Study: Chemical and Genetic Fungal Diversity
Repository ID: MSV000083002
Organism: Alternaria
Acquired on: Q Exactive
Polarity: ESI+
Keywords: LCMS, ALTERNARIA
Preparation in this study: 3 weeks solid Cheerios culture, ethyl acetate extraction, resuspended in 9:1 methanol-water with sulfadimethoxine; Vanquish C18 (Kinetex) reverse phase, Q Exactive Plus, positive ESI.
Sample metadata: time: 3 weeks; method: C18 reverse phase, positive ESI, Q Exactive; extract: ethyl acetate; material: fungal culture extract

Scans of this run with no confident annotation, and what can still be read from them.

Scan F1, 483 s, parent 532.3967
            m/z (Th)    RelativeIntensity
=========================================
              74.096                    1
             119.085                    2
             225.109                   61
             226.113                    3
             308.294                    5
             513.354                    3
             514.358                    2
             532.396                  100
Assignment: Best ion formula, uncertain: C32H54NO5+. This scan alone may not settle the call.

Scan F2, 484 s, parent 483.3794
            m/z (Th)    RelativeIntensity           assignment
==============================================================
              69.070                    1              C5H9+
              81.070                    1              C6H9+
              95.085                    1             C7H11+
             185.117                    1          C10H17O3+
             331.260                    6        C20H36NaO2+
             332.263                    1
             355.224                    1        C21H32NaO3+
             356.227                    3
             357.230                    2
             399.321                    1
             483.379                  100 C30H52NaO3+ (precursor)
Assignment: Best ion formula, uncertain: C30H52NaO3+. This scan alone may not settle the call.

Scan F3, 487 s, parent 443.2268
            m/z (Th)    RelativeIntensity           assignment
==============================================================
              69.070                   11              C5H9+
              71.049                    5             C4H7O+
              71.085                   31             C5H11+
              81.033                    9             C5H5O+
              81.070                   11              C6H9+
              93.070                    6              C7H9+
              95.085                   14             C7H11+
              97.028                    5            C5H5O2+
              99.080                   33            C6H11O+
             107.085                   10             C8H11+
             109.028                  100            C6H5O2+
             109.101                   18             C8H13+
             119.085                    5             C9H11+
             121.101                   11
             123.117                    9             C9H15+
             125.096                    5            C8H13O+
             127.039                   68            C6H7O3+
             127.111                    8            C8H15O+
             133.101                    5            C10H13+
             135.117                   11            C10H15+
             139.039                    6            C7H7O3+
             147.117                    6            C11H15+
             149.132                   11            C11H17+
             161.132                    5            C12H17+
             163.148                    6            C12H19+
             169.049                   25            C8H9O4+
             177.163                    5            C13H21+
             425.377                    7
Assignment: Best ion formula, uncertain: C22H35O9+.
